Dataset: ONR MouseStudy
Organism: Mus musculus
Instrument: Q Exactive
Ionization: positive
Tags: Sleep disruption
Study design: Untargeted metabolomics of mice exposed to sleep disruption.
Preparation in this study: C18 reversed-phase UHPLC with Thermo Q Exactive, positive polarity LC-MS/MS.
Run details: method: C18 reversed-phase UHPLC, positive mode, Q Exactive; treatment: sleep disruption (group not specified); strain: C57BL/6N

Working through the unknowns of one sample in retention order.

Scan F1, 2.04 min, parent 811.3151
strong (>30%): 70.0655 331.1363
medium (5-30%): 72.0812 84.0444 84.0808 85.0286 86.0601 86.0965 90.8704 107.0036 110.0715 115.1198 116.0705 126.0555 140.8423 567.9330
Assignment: Low-mass fragments fit 126.0555 C6H8NO2+, 116.0705 C5H10NO2+, 86.0965 C5H12N+, 86.0601 C4H8NO+, 85.0286 C4H5O2+, 84.0808 C5H10N+, 84.0444 C4H6NO+, 72.0812 C4H10N+, 70.0655 C4H8N+. Commonly read as 70.0655 (proline immonium), though other structures fit. No confident formula. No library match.

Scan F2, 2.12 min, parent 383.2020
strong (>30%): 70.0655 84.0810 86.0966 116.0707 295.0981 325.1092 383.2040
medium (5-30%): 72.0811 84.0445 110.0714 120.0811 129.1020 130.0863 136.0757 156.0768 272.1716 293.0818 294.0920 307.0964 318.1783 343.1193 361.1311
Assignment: Low-mass fragments fit 120.0811 C8H10N+, 116.0707 C5H10NO2+, 86.0966 C5H12N+, 84.0810 C5H10N+, 84.0445 C4H6NO+, 72.0811 C4H10N+, 70.0655 C4H8N+. Commonly read as 120.0811 (phenylalanine immonium), 86.0966 (leucine or isoleucine immonium), 84.0810 (lysine or pipecolate immonium), though other structures fit. No confident formula. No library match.

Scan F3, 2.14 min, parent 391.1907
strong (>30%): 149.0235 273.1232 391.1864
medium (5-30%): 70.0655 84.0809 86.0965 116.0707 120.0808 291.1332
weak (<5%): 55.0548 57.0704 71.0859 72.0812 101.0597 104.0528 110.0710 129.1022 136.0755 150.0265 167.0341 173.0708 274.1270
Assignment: Low-mass fragments fit 120.0808 C8H10N+, 116.0707 C5H10NO2+, 86.0965 C5H12N+, 84.0809 C5H10N+, 72.0812 C4H10N+, 71.0859 C5H11+, 70.0655 C4H8N+, 57.0704 C4H9+, 55.0548 C4H7+. Commonly read as 120.0808 (phenylalanine immonium), 86.0965 (leucine or isoleucine immonium), 84.0809 (lysine or pipecolate immonium), though other structures fit. No confident formula. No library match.

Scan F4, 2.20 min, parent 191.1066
strong (>30%): 135.1169 [C10H15+ loss of C2O2] 146.0601 163.1119 [C11H15O+ loss of CO]
medium (5-30%): 67.0546 [C5H7+ loss of C7H8O2] 79.0544 [C6H7+ loss of C6H8O2] 81.0701 [C6H9+ loss of C6H6O2] 91.0543 [C7H7+ loss of C5H8O2] 93.0699 [C7H9+ loss of C5H6O2] 107.0856 [C8H11+ loss of C4H4O2] 119.0856 [C9H11+ loss of C3H4O2] 121.1011 131.0856 [C10H11+ loss of C2H4O2] 145.1013 [C11H13+ loss of CH2O2] 149.0963 [C10H13O+ loss of C2H2O] 164.1153 167.9771 173.0962 [C12H13O+ loss of H2O] 191.1066 [precursor]
weak (<5%): 117.0699 136.1202 139.9821 147.0802
Assignment: Ion formula C12H15O2+; adduct and structure open.

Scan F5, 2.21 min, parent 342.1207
strong (>30%): 70.0655 84.0809 86.0966 103.0392 [C4H7O3+] 116.0706 130.0864 209.1169 225.1124 307.0840 [C12H19O7S+ loss of H2O + NH3]
medium (5-30%): 72.0812 107.0490 [C7H7O+] 120.0806 138.0549 161.0960 [C11H13O+ loss of CH11NO7S] 163.1117 [C11H15O+ loss of CH9NO7S] 189.0909 191.1059 207.1003 212.1436 226.1161 227.1283 229.1548
Assignment: Best ion formula, uncertain: C12H24NO8S+.

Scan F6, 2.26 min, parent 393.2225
strong (>30%): 72.0811 [C4H10N+] 86.0966 [C5H12N+] 114.0915 [C6H12NO+] 128.1071 [C7H14NO+] 273.1808 [C13H25N2O4+ loss of C4H8O4]
medium (5-30%): 70.0655 [C4H8N+] 84.0810 [C5H10N+] 85.0285 [C4H5O2+] 110.0713 115.0947 116.0707 [C5H10NO2+] 120.0810 [C8H10N+] 136.0757 [C8H10NO+] 149.0237 [C8H5O3+] 164.1071 [C10H14NO+] 166.0867 [C9H12NO2+] 227.1763 [C12H23N2O2+ loss of C5H10O6] 229.1186 [C10H17N2O4+ loss of C7H16O4] 231.1707 [C11H23N2O3+ loss of C6H10O5] 235.1435 274.1839 309.1807 [C16H25N2O4+ loss of CH8O4]
Assignment: C17H33N2O8+; most likely C17H32N2O8 as [M+H]+. No structure assigned. Likely class: Carboxylic acids and derivatives.

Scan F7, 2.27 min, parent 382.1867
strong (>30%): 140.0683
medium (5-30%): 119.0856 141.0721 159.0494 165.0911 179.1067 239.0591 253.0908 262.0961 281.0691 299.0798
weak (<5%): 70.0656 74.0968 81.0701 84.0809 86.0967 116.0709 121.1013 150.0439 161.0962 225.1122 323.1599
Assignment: Best ion formula, uncertain: C19H28NO7+. This scan alone may not settle the call. Some main peaks are unassigned, so the spectrum may be mixed.

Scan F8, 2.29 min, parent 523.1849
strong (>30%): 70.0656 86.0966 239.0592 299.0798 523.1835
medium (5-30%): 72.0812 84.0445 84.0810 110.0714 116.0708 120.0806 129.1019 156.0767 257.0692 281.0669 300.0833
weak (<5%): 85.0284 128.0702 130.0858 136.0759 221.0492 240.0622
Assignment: Low-mass fragments fit 120.0806 C8H10N+, 116.0708 C5H10NO2+, 86.0966 C5H12N+, 84.0810 C5H10N+, 84.0445 C4H6NO+, 72.0812 C4H10N+, 70.0656 C4H8N+. Commonly read as 86.0966 (leucine or isoleucine immonium), 84.0810 (lysine or pipecolate immonium), 70.0656 (proline immonium), though other structures fit. No confident formula. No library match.

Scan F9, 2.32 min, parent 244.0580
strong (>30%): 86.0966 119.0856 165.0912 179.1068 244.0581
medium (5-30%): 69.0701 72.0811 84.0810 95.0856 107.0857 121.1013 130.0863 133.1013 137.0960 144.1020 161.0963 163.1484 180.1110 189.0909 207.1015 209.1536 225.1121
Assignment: Best ion formula, uncertain: C11H11NNaO4+. Another ion of the same compound would help confirm this. Some main peaks are unassigned, so the spectrum may be mixed.

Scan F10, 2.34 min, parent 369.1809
strong (>30%): 58.0656 [C3H8N+]
medium (5-30%): 70.0655 [C4H8N+] 72.0810 [C4H10N+] 84.0809 [C5H10N+] 86.0966 [C5H12N+] 116.0705 [C5H10NO2+] 120.0807 [C8H10N+] 124.0759 [C7H10NO+] 136.0758 [C8H10NO+] 146.0600 [C9H8NO+] 164.0707 [C9H10NO2+] 182.0816 [C9H12NO3+ loss of C12H13NO] 223.1236 [C15H15N2+ loss of C6H10O4] 229.1331 [C14H17N2O+ loss of C7H8O3] 271.1440 [C16H19N2O2+ loss of C5H6O2] 289.1539 [C16H21N2O3+ loss of C5H4O] 324.1200 369.1846 [precursor]
weak (<5%): 81.0699 95.0858 110.0710 140.0693
Assignment: C21H25N2O4+; most likely C21H24N2O4 as [M+H]+. No structure assigned.

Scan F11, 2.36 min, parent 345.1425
strong (>30%): 72.0811 [C4H10N+] 86.0966 [C5H12N+] 185.1649 345.1429 [precursor]
medium (5-30%): 84.0809 [C5H10N+] 87.0999 116.0706 [C5H10NO2+] 186.1685 204.0634 213.1599 231.1707
weak (<5%): 55.0548 69.0702 70.0655 [C4H8N+] 81.0700 120.0808 123.0437 132.1018 205.0668 207.0504 214.1632 216.1753
Assignment: Best ion formula, uncertain: C18H21N2O5+. Another ion of the same compound would help confirm this.

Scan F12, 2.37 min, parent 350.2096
strong (>30%): 86.0966 [C5H12N+] 248.1393 [C13H18N3O2+ loss of C5H10O2]
medium (5-30%): 70.0655 [C4H8N+] 72.0811 [C4H10N+] 81.0702 [C6H9+] 84.0809 [C5H10N+] 86.0350 116.0706 [C5H10NO2+] 120.0808 [C8H10N+] 123.1168 [C9H15+] 143.0944 145.0500 [C6H9O4+] 157.1338 [C8H17N2O+ loss of C10H11NO3] 166.0858 [C9H12NO2+ loss of C9H16N2O2] 185.1292 [C9H17N2O2+ loss of C9H11NO2] 202.1072 [C9H16NO4+ loss of C9H12N2] 216.1232 [C10H18NO4+ loss of C8H10N2] 243.1469 250.1536 [C13H20N3O2+ loss of C5H8O2] 289.1153 305.2115 [C17H27N3O2+•] 350.2053 [precursor]
Assignment: Best ion formula, uncertain: C18H28N3O4+. This scan alone may not settle the call.
Chance of each structure for C18H27N3O4 [M+H]+: Leu-Ala-Phe, CC(C)CC(N)C(=O)NC(C)C(=O)NC(Cc1ccccc1)C(=O)O (0.07); Ile-Ala-Phe, CCC(C)C(N)C(=O)NC(C)C(=O)NC(Cc1ccccc1)C(=O)O (0.05); none of these (0.88)

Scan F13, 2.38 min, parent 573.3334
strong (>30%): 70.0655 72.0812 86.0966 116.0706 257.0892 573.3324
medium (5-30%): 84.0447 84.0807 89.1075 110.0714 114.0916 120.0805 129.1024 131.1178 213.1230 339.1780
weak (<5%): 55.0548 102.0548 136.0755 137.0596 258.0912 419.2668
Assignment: Low-mass fragments fit 120.0805 C8H10N+, 116.0706 C5H10NO2+, 89.1075 C4H13N2+, 86.0966 C5H12N+, 84.0807 C5H10N+, 84.0447 C4H6NO+, 72.0812 C4H10N+, 70.0655 C4H8N+. Commonly read as 86.0966 (leucine or isoleucine immonium), 84.0807 (lysine or pipecolate immonium), 70.0655 (proline immonium), though other structures fit. No confident formula. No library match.

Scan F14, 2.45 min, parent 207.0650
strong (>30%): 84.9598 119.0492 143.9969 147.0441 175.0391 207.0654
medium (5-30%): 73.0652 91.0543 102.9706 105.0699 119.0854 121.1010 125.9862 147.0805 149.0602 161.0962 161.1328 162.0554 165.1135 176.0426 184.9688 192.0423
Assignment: Ion formula C11H11O4+; adduct and structure open.

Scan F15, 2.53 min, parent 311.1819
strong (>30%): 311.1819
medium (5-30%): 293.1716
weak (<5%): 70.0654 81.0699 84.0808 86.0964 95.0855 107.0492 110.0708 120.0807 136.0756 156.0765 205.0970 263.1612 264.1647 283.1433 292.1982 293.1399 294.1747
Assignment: Precursor loses H2O to 293.1716. Low-mass fragments fit 84.0808 C5H10N+, 70.0654 C4H8N+. Candidate ion formulas, none certain: C12H27N2O7+, score 0.18. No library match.

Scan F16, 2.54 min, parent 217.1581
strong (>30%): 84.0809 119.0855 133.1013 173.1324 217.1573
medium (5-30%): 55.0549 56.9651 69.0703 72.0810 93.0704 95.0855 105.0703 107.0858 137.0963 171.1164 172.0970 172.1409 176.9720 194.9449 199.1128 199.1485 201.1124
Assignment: Precursor loses H2O to 199.1485. Low-mass fragments fit 173.1324 C13H17+, 171.1164 C13H15+, 119.0855 C9H11+, 107.0858 C8H11+, 105.0703 C8H9+, 95.0855 C7H11+, 93.0704 C7H9+, 69.0703 C5H9+, 55.0549 C4H7+. No confident formula. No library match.

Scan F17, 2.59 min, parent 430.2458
strong (>30%): 70.0654 [C4H8N+] 72.0811 [C4H10N+] 84.0809 [C5H10N+] 86.0966 [C5H12N+] 216.1232 [C10H18NO4+] 273.1231 430.2455 [precursor]
medium (5-30%): 81.0700 [C6H9+] 84.0444 [C4H6NO+] 102.0913 [C5H12NO+] 115.0391 [C5H7O3+] 116.0703 [C5H10NO2+] 120.0807 [C8H10N+] 123.1169 [C9H15+] 129.1022 130.0861 [C6H12NO2+] 159.0655 [C7H11O4+] 173.1288 201.1238 217.1266 274.1261 411.2339
Assignment: [M+H]+ of C21H35NO8; best candidate, uncertain: COC(=O)CCC(=O)OCCN1C(C)(C)CC(OC(=O)CCC(=O)OC)CC1(C)C. This scan alone may not settle the call.
Chance of each structure for C21H35NO8 [M+H]+: COC(=O)CCC(=O)OCCN1C(C)(C)CC(OC(=O)CCC(=O)OC)CC1(C)C (0.60); none of these (0.40)

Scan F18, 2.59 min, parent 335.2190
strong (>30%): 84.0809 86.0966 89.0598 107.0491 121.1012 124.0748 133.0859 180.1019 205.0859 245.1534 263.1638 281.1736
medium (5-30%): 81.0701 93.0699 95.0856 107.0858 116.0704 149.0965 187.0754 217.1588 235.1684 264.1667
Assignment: Low-mass fragments fit 116.0704 C5H10NO2+, 107.0858 C8H11+, 95.0856 C7H11+, 93.0699 C7H9+, 89.0598 C4H9O2+, 86.0966 C5H12N+, 84.0809 C5H10N+, 81.0701 C6H9+. Commonly read as 89.0598 (polyethylene glycol unit), 86.0966 (leucine or isoleucine immonium), 84.0809 (lysine or pipecolate immonium), though other structures fit. No confident formula. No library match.

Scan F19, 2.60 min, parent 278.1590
strong (>30%): 81.0701 [C6H9+ loss of C6H15NO6] 84.0807 86.0965 120.0806 161.0961 [C11H13O+ loss of CH11NO5] 189.0914 [C12H13O2+ loss of H11NO4] 197.1169 [C11H17O3+ loss of CH7NO3] 207.1014 [C12H15O3+ loss of H9NO3] 215.1268 [C11H19O4+ loss of CH5NO2] 225.1117 [C12H17O4+ loss of 2 H2O + NH3]
medium (5-30%): 67.0545 [C5H7+] 70.0655 91.0541 [C7H7+ loss of C5H17NO6] 93.0698 [C7H9+ loss of C5H15NO6] 95.0856 [C7H11+ loss of C5H13NO6] 109.1011 [C8H13+ loss of C4H11NO6] 121.1010 133.1012 149.0233 [C8H5O3+ loss of C4H19NO3] 179.1070 [C11H15O2+ loss of CH9NO4] 232.0963 243.1218 [C12H19O5+ loss of H2O + NH3]
Assignment: Ion formula C12H24NO6+; adduct and structure open. This scan alone may not settle the call.

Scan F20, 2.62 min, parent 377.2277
strong (>30%): 72.0811 [C4H10N+] 86.0965 [C5H12N+] 120.0808 [C8H10N+] 185.1648 [C10H21N2O+ loss of C7H12O6] 323.1960 [C17H27N2O4+ loss of 3 H2O]
medium (5-30%): 69.0338 [C4H5O+] 70.0654 [C4H8N+] 84.0809 [C5H10N+] 89.0597 [C4H9O2+] 104.0528 116.0708 [C5H10NO2+] 133.0860 164.1070 [C10H14NO+] 166.0861 [C9H12NO2+] 172.1155 200.1282 [C10H18NO3+ loss of C7H15NO4] 213.1598 [C11H21N2O2+ loss of C6H12O5] 217.1374 219.1498 257.1031 279.1699 [C15H23N2O3+ loss of C2H10O4] 324.2002
Assignment: C17H33N2O7+; most likely C17H32N2O7 as [M+H]+. No structure assigned. This scan alone may not settle the call.

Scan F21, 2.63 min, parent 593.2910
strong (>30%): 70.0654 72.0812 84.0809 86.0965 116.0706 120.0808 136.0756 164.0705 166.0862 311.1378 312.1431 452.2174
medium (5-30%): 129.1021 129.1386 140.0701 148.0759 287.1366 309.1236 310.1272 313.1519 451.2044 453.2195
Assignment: Low-mass fragments fit 129.1386 C7H17N2+, 120.0808 C8H10N+, 116.0706 C5H10NO2+, 86.0965 C5H12N+, 84.0809 C5H10N+, 72.0812 C4H10N+, 70.0654 C4H8N+. Commonly read as 120.0808 (phenylalanine immonium), 86.0965 (leucine or isoleucine immonium), 84.0809 (lysine or pipecolate immonium), though other structures fit. No confident formula. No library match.

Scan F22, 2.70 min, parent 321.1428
strong (>30%): 133.0648 [C9H9O+ loss of C7H12N2O4] 285.1228 [C16H17N2O3+ loss of 2 H2O]
medium (5-30%): 86.0966 [C5H12N+] 134.0681 146.0601 [C9H8NO+ loss of C7H13NO4] 147.0804 [C10H11O+ loss of C6H10N2O4] 173.0962 [C12H13O+ loss of C4H8N2O4] 191.1069 [C12H15O2+ loss of C4H6N2O3] 196.0969 [C10H14NO3+ loss of C6H7NO2] 239.1057 243.1129 [C14H15N2O2+ loss of C2H6O3] 257.1285 [C15H17N2O2+ loss of CH2O2 + H2O] 258.1113 [C15H16NO3+ loss of CH5NO2] 267.1371 286.1277 303.1336 [C16H19N2O4+ loss of H2O] 304.1180 [C16H18NO5+ loss of NH3]
weak (<5%): 81.0700 95.0857 [C7H11+] 121.1013 162.0548 [C9H8NO2+ loss of C7H13NO3] 259.1157
Assignment: Best ion formula, uncertain: C16H21N2O5+.
